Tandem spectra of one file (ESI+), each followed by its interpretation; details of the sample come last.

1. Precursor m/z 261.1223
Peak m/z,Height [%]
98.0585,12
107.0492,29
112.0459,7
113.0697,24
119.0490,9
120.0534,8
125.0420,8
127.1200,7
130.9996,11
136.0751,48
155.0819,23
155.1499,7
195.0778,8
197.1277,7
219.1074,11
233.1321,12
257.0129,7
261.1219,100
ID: Tentatively cyclo(tyrosyl-prolyl), O=C1NC(Cc2ccc(O)cc2)C(=O)N2CCCC12 or a related isomer (C14H16N2O3, [M+H]+). RT = 0.8 min

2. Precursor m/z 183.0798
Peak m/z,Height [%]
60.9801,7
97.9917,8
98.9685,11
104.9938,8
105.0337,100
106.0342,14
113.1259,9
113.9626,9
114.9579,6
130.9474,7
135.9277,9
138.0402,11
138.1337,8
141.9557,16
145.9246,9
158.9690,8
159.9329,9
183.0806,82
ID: Formula candidates: C13H11O+ 0.11. RT = 7.6 min

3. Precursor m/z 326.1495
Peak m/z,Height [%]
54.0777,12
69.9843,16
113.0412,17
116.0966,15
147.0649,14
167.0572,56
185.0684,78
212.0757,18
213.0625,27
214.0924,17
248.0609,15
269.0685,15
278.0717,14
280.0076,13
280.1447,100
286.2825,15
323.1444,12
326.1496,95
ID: Best ion formula, uncertain: C18H20N3O3+. This scan alone may not settle the call. RT = 8.3 min

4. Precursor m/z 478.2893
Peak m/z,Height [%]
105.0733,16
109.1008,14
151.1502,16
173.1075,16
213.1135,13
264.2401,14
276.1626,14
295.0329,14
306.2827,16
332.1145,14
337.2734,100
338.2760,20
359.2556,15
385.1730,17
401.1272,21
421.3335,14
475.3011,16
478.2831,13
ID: Best ion formula, uncertain: C23H45NO7P+. This scan alone may not settle the call. RT = 8.7 min

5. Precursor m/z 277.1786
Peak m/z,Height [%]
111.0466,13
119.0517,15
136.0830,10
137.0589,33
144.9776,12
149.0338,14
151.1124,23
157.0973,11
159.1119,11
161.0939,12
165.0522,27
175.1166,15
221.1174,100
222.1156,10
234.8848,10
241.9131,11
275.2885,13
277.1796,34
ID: Best ion formula, uncertain: C17H25O3+. The call may need more than this one scan. RT = 9.0 min

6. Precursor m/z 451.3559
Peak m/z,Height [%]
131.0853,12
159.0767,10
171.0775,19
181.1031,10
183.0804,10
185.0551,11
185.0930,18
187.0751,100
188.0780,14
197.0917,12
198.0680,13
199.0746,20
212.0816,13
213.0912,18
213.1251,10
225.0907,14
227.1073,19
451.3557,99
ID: Formula candidates: C26H47N2O4+ 0.75. The first would be C26H46N2O4 as [M+H]+. RT = 9.3 min

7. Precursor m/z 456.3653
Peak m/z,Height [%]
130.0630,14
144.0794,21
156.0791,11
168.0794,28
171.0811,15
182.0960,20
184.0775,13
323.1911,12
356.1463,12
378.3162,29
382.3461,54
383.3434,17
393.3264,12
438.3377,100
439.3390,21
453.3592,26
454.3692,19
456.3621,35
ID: Formula candidates: C26H50NO5+ 0.19. Neutral losses: C6H6 to 378.3162. RT = 11.3 min

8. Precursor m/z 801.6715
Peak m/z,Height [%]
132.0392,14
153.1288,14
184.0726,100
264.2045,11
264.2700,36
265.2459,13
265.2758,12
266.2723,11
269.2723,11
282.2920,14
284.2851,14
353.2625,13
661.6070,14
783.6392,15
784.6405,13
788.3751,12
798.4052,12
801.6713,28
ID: Neutral losses: NH3 to 784.6405. Low-mass fragments fit 153.1288 C10H17O+. RT = 11.5 min

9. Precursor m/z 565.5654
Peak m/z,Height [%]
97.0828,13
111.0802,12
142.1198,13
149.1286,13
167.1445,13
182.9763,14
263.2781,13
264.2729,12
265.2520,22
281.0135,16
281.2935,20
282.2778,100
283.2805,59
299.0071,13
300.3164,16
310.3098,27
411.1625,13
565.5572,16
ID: Low-mass fragments fit 167.1445 C11H19O+. RT = 11.7 min

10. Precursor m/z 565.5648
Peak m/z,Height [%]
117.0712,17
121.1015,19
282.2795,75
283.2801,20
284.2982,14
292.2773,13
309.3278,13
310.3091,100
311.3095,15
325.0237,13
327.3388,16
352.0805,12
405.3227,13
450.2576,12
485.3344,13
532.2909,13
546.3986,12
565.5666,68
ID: Low-mass fragments fit 121.1015 C9H13+. RT = 12.4 min

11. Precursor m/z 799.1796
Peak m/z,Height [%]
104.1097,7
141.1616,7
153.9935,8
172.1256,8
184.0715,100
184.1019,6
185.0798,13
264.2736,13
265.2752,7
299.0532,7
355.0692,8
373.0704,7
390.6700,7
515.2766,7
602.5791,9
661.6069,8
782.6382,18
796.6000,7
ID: Low-mass fragments fit 141.1616 C10H21+. RT = 12.7 min

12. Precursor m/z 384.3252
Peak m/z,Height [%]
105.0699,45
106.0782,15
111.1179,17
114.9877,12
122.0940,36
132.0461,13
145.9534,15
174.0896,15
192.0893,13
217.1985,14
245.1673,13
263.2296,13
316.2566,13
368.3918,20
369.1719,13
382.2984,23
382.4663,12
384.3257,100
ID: Low-mass fragments fit 111.1179 C8H15+. RT = 12.7 min

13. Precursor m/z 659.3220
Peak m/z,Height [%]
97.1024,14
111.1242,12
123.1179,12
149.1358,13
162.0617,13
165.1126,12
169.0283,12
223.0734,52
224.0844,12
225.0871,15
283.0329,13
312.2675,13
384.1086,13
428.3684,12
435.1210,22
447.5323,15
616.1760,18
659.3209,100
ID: Low-mass fragments fit 123.1179 C9H15+, 97.1024 C7H13+. RT = 12.8 min

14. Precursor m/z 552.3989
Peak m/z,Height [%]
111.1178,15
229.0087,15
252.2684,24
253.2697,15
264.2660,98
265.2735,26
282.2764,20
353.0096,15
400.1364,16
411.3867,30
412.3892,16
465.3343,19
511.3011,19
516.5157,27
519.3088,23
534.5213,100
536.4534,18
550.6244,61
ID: Best ion formula, uncertain: C28H59NO7P+. This scan alone may not settle the call. RT = 12.8 min

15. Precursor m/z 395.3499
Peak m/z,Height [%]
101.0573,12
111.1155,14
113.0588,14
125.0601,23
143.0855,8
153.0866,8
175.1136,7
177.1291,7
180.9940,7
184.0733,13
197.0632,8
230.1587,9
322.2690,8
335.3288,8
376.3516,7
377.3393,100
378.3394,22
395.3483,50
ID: Formula candidates: C25H47O3+ 0.72. Neutral losses: H2O to 377.3393. Low-mass fragments fit 111.1155 C8H15+. RT = 13.2 min

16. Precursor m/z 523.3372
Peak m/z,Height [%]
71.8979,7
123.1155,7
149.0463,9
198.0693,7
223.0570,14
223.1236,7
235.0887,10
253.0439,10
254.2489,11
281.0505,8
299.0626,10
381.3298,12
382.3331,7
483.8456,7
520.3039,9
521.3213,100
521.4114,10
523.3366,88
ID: Reads as siloxane background ion. This scan alone may not settle the call. RT = 13.3 min

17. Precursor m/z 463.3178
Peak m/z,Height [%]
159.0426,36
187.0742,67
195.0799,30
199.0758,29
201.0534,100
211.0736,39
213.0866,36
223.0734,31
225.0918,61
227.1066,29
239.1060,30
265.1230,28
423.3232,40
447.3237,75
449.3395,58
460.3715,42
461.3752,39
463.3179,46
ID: Formula candidates: C26H43N2O5+ 0.13. RT = 13.5 min

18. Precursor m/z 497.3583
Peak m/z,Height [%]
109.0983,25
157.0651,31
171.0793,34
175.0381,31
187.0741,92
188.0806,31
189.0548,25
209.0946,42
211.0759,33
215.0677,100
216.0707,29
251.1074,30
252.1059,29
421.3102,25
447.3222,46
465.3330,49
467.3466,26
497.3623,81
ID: Neutral losses: CH2O to 467.3466, CH4O to 465.3330. RT = 13.6 min

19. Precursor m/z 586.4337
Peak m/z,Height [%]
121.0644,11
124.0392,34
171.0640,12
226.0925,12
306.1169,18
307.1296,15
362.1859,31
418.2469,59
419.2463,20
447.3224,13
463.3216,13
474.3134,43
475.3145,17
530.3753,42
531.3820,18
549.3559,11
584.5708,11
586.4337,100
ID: Formula candidates: C32H60NO8+ 0.30. RT = 13.7 min

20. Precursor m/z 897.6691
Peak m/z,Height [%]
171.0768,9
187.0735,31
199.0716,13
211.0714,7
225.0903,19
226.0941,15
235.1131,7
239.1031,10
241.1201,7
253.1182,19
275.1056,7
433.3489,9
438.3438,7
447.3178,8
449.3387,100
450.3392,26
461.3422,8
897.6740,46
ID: The ion at 449.3387 would be the monomer if this is a proton-bound dimer. RT = 14.0 min

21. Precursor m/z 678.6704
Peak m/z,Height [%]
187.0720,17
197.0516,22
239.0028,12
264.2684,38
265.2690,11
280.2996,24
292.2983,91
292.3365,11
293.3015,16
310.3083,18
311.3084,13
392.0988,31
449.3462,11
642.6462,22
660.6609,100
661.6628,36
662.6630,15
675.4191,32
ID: Neutral losses: H2O to 660.6609, 2 H2O to 642.6462. RT = 14.2 min

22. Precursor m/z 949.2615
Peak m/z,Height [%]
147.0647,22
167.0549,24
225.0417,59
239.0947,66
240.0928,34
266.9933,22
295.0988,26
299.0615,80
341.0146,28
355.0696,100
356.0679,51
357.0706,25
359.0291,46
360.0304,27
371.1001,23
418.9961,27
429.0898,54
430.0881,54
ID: Reads as siloxane background ion. RT = 14.4 min

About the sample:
Source given for the study: mixed oral bacterial isolates
MS platform: maXis
Preparation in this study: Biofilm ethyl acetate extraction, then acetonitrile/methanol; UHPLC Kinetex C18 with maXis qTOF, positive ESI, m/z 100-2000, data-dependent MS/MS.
Sample: material: biofilm extract; medium: SHI medium with sucrose
Project: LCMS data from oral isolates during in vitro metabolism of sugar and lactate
Keywords: oral bacteria
MassIVE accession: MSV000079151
